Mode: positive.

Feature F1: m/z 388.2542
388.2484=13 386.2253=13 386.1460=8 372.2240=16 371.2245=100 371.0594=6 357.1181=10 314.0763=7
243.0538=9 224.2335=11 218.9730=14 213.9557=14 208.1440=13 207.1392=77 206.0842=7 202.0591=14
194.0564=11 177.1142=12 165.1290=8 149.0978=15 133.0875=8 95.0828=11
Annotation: [M+NH4]+ of C16H34O9, probably Octaethylene glycol, OCCOCCOCCOCCOCCOCCOCCOCCO. Class: Organooxygen compounds. A better scan would help confirm this. Retention time: 2.6 min.
Ranked candidates for C16H34O9 [M+NH4]+: Octaethylene glycol, OCCOCCOCCOCCOCCOCCOCCOCCO 85% | something else 15%

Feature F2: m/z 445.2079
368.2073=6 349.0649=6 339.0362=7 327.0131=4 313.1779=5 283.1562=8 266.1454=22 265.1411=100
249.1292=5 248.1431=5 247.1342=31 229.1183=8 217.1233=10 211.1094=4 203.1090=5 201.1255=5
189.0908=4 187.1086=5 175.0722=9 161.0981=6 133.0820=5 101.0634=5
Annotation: Composition C21H33O10+; not identified further. A better scan would help confirm this. Retention time: 2.6 min.

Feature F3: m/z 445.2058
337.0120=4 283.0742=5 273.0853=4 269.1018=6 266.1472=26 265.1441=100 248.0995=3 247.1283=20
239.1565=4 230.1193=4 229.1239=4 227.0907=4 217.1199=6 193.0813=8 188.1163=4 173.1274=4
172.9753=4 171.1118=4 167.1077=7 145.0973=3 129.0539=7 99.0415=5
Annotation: Ion C21H33O10+, likely [M+H]+ of C21H32O10; structure open. A better scan would help confirm this. Retention time: 2.7 min.
Ranked candidates for C21H32O10 [M+H]+: dihydrophaseic acid 4-O-glucoside, CC(C=CC1(O)C2(C)COC1(C)CC(OC1OC(CO)C(O)C(O)C1O)C2)=CC(=O)O 17% | something else 83%

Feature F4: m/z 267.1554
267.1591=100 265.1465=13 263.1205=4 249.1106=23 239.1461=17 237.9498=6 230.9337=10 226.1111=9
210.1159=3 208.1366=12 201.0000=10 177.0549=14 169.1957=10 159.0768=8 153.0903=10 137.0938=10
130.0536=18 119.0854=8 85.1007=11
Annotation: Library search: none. Formula: undetermined. Low-mass fragments fit 85.1007 C6H13+. Retention time: 2.7 min.

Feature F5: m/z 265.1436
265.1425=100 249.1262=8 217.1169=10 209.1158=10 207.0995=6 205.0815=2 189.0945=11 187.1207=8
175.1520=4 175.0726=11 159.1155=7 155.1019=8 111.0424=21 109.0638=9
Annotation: Assigned ions: 209.1158 C12H17O3+, 109.0638 C7H9O+. Ion formula probably C15H21O4+. Retention time: 2.7 min.

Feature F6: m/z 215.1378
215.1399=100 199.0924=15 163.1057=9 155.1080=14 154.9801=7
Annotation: Ion formula probably C10H19N2O3+. A better scan would help confirm this. Retention time: 2.7 min.

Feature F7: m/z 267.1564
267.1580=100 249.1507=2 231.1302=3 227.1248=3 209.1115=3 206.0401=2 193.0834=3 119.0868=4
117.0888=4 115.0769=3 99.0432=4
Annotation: Assigned ions: 227.1248 C10H20NaO4+, 193.0834 C9H14NaO3+, 99.0432 C5H7O2+. Ion formula probably C13H24NaO4+. Retention time: 2.7 min.

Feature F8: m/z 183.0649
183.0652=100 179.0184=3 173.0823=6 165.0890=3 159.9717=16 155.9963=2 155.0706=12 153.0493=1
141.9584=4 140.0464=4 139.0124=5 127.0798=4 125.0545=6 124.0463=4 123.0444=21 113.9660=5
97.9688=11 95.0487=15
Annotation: Composition C9H11O4+; not identified further. A better scan would help confirm this. Retention time: 2.8 min.

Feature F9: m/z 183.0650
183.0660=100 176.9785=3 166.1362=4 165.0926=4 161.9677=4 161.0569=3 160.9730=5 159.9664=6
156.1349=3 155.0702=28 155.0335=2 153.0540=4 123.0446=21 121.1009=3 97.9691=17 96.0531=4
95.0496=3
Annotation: Assigned ions: 155.0702 C8H11O3+, 155.0335 C7H7O4+, 153.0540 C8H9O3+, 123.0446 C7H7O2+, 95.0496 C6H7O+. Ion C9H11O4+, likely [M+H]+ of C9H10O4; structure open. Retention time: 2.8 min.
Ranked candidates for C9H10O4 [M+H]+: 4-methoxy-3aH-1,3-benzodioxole-4-carbaldehyde, COC1(C=O)C=CC=C2OCOC21 16% | COC1=C(OC)C2OC2(C=O)C=C1 7% | CC(=O)OC1=CC2OC(C1)C1OC21 6% | Syringaldehyde, COc1cc(C=O)cc(OC)c1O 4% | something else 67%

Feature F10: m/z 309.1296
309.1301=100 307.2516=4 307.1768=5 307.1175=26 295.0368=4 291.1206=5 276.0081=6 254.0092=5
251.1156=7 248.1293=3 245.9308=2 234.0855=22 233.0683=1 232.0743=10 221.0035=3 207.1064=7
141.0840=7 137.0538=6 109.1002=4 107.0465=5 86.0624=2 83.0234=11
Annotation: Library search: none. Formula: undetermined. Neutral losses: H2O to 291.1206. Low-mass fragments fit 83.0234 C3H3N2O+. Retention time: 2.8 min.

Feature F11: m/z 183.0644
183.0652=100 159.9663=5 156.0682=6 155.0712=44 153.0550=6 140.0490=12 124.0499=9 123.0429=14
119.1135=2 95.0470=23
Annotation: [M+H]+ of C9H10O4; best candidate, uncertain: Syringaldehyde, COc1cc(C=O)cc(OC)c1O. A better scan would help confirm this. Retention time: 2.9 min.
Ranked candidates for C9H10O4 [M+H]+: Syringaldehyde, COc1cc(C=O)cc(OC)c1O 55% | something else 45%

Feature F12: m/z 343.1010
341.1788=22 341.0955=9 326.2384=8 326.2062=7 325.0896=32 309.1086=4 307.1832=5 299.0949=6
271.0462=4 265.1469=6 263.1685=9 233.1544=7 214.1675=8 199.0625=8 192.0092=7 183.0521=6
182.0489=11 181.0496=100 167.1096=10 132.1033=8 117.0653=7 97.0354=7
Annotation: Ion C15H19O9+, likely [M+H]+ of C15H18O9; structure open. A better scan would help confirm this. Retention time: 2.9 min.

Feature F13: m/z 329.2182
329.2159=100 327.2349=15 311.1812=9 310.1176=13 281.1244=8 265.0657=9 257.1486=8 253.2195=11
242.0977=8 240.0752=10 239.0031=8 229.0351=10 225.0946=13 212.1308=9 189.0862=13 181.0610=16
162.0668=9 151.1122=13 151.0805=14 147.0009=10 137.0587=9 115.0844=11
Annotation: Ion formula probably C15H29N4O4+. A better scan would help confirm this. Retention time: 3.0 min.

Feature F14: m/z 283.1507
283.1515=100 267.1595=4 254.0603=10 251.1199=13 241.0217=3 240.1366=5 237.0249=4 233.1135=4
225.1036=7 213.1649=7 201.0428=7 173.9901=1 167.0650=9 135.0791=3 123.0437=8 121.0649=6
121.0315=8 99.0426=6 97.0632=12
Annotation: Ion formula probably C13H24NaO5+. Another ion of the same compound would help confirm this. Retention time: 3.0 min.

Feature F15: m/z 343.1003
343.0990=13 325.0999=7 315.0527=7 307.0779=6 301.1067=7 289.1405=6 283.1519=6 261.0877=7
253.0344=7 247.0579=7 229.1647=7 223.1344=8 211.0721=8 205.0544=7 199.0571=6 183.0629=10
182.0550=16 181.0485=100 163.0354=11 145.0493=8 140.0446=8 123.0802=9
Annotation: Composition C15H19O9+; not identified further. A better scan would help confirm this. Retention time: 3.0 min.
Ranked candidates for C15H20O10 [M+H-H2O]+: COc1cc(C(=O)OCC2OC(O)C(O)C(O)C2O)cc(OC)c1O 25% | Benzoic acid + 1O, 2MeO, O-Hex, COc1cc(C(=O)OC2OC(CO)C(O)C(O)C2O)cc(OC)c1O 5% | something else 70%

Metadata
Organism or sample type: Homo sapiens
Instrument: maXis
Study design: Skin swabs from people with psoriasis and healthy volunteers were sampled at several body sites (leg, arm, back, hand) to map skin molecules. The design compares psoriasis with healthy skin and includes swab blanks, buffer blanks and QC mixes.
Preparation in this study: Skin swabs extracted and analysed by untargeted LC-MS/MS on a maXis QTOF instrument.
Material: skin swab
Clinical group: psoriasis
Data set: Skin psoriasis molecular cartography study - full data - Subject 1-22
Tags: Skin, Psoriasis
Repository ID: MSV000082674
